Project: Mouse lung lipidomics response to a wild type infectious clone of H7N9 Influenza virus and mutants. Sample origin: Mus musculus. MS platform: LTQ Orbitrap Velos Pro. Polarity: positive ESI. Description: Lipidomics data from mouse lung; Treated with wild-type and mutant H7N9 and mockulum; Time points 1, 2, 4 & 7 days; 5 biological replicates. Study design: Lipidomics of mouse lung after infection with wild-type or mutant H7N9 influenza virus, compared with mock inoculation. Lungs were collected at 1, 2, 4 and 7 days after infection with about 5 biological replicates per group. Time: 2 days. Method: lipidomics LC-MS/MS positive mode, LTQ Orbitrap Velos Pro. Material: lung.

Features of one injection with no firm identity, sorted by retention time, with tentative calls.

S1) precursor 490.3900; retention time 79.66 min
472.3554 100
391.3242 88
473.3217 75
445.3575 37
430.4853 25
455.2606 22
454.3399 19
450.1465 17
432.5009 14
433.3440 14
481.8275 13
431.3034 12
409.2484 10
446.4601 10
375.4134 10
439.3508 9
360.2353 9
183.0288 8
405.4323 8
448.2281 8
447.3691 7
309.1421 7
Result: Best ion formula, uncertain: C30H52NO4+.

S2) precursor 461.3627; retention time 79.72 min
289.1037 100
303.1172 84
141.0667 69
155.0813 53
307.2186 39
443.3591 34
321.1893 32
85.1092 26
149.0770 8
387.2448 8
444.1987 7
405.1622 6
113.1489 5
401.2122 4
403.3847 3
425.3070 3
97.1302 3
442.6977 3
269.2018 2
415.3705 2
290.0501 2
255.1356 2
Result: The ion is C29H49O4+. This scan alone may not settle the call. Some main peaks are unassigned, so the spectrum may be mixed.

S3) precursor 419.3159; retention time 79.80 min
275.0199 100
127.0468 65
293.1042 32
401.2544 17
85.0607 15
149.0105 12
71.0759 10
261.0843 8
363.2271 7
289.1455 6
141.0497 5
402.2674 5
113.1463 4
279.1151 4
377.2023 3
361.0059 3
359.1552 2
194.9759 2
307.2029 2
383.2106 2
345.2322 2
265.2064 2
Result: The ion is C26H43O4+. This scan alone may not settle the call. Some main peaks are unassigned, so the spectrum may be mixed.

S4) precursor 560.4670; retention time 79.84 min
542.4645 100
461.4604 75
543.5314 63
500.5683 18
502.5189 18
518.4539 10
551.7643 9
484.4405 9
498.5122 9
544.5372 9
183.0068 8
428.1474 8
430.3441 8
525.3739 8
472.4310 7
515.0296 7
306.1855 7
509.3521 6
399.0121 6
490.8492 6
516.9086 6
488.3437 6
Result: Best ion formula, uncertain: C35H62NO4+.

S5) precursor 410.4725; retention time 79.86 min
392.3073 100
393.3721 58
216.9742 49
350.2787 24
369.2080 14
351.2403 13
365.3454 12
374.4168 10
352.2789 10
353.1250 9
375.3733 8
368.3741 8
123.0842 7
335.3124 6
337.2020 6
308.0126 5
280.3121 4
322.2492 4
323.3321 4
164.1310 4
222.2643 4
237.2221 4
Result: Best ion formula, uncertain: C28H60N+. Some main peaks are unassigned, so the spectrum may be mixed.

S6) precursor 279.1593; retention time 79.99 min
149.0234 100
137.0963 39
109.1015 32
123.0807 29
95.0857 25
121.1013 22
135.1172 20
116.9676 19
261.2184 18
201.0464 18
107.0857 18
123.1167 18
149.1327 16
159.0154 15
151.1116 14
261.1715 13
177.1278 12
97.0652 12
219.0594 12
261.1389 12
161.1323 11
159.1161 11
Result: Ion C16H23O4+, likely [M+H]+ of C16H22O4; structure open. Class: Benzene and substituted derivatives.
Assigned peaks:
  177.1278: C12H17O+ loss of C4H6O3
  161.1323: C12H17+ loss of C4H6O4
  151.1116: C10H15O+ loss of C6H8O3
  149.1327: C11H17+ loss of C5H6O4
  149.0234: C8H5O3+ loss of C8H18O
  137.0963: C9H13O+ loss of C7H10O3
  135.1172: C10H15+ loss of C6H8O4
  123.1167: C9H15+ loss of C7H8O4
  123.0807: C8H11O+ loss of C8H12O3
  121.1013: C9H13+ loss of C7H10O4
  109.1015: C8H13+ loss of C8H10O4
  107.0857: C8H11+ loss of C8H12O4
  97.0652: C6H9O+ loss of C10H14O3
  95.0857: C7H11+ loss of C9H12O4
Possible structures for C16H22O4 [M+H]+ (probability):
  0.26 Dibutyl phthalate, CCCCOC(=O)c1ccccc1C(=O)OCCCC
  0.09 MEHP, CCCCC(CC)COC(=O)c1ccccc1C(=O)O
  0.08 Diisobutyl phthalate, CC(C)COC(=O)c1ccccc1C(=O)OCC(C)C
  0.04 Octyl hydrogen phthalate, CCCCCCCCOC(=O)c1ccccc1C(=O)O
  0.53 something else

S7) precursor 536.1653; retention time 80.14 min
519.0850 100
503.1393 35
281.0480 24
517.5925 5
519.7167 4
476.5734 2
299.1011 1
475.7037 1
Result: Likely siloxane background ion. This scan alone may not settle the call.

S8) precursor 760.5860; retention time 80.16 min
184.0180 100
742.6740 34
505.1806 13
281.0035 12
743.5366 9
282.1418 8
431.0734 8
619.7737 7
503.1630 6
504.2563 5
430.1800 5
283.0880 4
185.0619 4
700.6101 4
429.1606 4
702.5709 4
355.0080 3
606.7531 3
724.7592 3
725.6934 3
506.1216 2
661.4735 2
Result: The ion is C42H83NO8P+. This scan alone may not settle the call. Some main peaks are unassigned, so the spectrum may be mixed.

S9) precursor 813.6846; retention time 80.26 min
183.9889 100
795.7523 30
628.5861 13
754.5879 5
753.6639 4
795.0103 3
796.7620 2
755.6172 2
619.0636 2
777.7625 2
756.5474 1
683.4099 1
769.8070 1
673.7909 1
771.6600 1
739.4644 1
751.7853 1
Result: Best ion formula, uncertain: C47H94N2O6P+.

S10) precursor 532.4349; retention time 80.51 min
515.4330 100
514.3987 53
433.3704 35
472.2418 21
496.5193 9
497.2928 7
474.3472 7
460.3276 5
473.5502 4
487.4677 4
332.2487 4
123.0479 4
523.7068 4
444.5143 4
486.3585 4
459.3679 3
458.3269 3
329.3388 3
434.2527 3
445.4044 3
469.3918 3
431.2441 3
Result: Best ion formula, uncertain: C33H58NO4+. This scan alone may not settle the call.
Assigned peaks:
  515.4330: C33H57NO3+•

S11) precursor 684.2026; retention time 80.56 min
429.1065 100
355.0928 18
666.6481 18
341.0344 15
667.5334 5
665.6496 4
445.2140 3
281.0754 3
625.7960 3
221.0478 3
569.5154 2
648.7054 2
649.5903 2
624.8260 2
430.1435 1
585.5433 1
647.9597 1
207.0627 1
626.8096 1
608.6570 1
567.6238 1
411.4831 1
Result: Likely siloxane background ion. This scan alone may not settle the call.

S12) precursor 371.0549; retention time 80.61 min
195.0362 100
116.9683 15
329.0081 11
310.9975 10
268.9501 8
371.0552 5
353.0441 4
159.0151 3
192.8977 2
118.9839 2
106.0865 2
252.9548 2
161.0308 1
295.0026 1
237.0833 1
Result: Likely metal adduct ion.

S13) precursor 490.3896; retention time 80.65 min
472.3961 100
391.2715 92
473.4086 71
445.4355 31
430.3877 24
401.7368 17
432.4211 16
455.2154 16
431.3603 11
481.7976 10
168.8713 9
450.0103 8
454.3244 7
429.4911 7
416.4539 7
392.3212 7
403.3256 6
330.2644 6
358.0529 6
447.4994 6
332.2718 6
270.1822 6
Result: Best ion formula, uncertain: C30H52NO4+. Some main peaks are unassigned, so the spectrum may be mixed.

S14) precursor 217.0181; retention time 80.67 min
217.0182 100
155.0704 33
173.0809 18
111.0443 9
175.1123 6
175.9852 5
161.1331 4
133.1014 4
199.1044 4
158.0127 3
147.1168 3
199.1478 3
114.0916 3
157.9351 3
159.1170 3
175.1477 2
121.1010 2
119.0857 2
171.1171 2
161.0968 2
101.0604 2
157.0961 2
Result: Fragments with one fitting formula: 111.0443 C6H7O2+. No formula scored well. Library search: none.

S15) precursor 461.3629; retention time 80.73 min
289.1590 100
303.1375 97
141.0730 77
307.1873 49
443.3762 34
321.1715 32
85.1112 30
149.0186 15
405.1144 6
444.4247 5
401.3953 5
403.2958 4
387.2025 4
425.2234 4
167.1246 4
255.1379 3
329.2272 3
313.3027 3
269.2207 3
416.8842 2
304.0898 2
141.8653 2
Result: The ion is C29H49O4+. This scan alone may not settle the call. Some main peaks are unassigned, so the spectrum may be mixed.

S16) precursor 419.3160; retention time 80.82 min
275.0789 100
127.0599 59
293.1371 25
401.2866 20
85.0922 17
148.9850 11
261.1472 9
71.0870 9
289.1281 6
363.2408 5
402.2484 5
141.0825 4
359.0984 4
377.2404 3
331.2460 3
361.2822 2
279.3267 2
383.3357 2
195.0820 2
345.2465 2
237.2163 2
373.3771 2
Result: The ion is C26H43O4+. This scan alone may not settle the call. Some main peaks are unassigned, so the spectrum may be mixed.

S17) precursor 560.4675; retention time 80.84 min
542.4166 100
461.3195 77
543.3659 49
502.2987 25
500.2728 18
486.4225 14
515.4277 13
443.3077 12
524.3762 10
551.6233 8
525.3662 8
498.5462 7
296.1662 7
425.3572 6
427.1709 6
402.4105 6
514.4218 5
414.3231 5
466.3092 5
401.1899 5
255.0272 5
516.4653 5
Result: The ion is C35H62NO4+. This scan alone may not settle the call. Some main peaks are unassigned, so the spectrum may be mixed.

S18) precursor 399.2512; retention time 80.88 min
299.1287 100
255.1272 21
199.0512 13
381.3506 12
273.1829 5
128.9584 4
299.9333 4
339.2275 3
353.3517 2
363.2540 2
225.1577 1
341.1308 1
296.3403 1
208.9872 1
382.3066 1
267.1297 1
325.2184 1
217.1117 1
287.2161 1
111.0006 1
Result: The ion is C18H40O7P+. This scan alone may not settle the call. Some main peaks are unassigned, so the spectrum may be mixed.

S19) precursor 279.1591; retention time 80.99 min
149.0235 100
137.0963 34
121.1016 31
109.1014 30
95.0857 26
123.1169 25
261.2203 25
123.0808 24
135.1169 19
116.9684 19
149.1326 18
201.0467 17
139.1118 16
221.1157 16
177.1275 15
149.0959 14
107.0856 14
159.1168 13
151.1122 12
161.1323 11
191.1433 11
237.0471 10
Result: Ion C16H23O4+, likely [M+H]+ of C16H22O4; structure open. Class: Benzene and substituted derivatives.
Assigned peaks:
  191.1433: C13H19O+ loss of C3H4O3
  177.1275: C12H17O+ loss of C4H6O3
  161.1323: C12H17+ loss of C4H6O4
  159.1168: C12H15+ loss of C4H8O4
  151.1122: C10H15O+ loss of C6H8O3
  149.1326: C11H17+ loss of C5H6O4
  149.0959: C10H13O+ loss of C6H10O3
  149.0235: C8H5O3+ loss of C8H18O
  139.1118: C9H15O+ loss of C7H8O3
  137.0963: C9H13O+ loss of C7H10O3
  135.1169: C10H15+ loss of C6H8O4
  123.1169: C9H15+ loss of C7H8O4
  123.0808: C8H11O+ loss of C8H12O3
  121.1016: C9H13+ loss of C7H10O4
  109.1014: C8H13+ loss of C8H10O4
  107.0856: C8H11+ loss of C8H12O4
  95.0857: C7H11+ loss of C9H12O4
Possible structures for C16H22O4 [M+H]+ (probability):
  0.30 Dibutyl phthalate, CCCCOC(=O)c1ccccc1C(=O)OCCCC
  0.10 Diisobutyl phthalate, CC(C)COC(=O)c1ccccc1C(=O)OCC(C)C
  0.06 MEHP, CCCCC(CC)COC(=O)c1ccccc1C(=O)O
  0.04 Octyl hydrogen phthalate, CCCCCCCCOC(=O)c1ccccc1C(=O)O
  0.50 something else

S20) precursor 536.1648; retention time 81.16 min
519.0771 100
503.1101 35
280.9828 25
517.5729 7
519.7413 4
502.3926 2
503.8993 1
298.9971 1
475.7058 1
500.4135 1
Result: Likely siloxane background ion. This scan alone may not settle the call.

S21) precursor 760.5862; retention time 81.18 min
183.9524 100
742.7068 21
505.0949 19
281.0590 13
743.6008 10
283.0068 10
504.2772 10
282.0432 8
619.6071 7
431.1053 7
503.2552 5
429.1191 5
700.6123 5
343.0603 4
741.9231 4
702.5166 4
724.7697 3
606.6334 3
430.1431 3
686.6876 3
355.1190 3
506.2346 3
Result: Best ion formula, uncertain: C42H83NO8P+. This scan alone may not settle the call. Some main peaks are unassigned, so the spectrum may be mixed.

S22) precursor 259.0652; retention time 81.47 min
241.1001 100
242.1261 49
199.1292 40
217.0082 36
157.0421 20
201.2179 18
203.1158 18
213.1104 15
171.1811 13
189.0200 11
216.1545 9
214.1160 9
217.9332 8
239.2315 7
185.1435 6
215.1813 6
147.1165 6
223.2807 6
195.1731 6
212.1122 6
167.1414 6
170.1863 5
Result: No formula scored well. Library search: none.
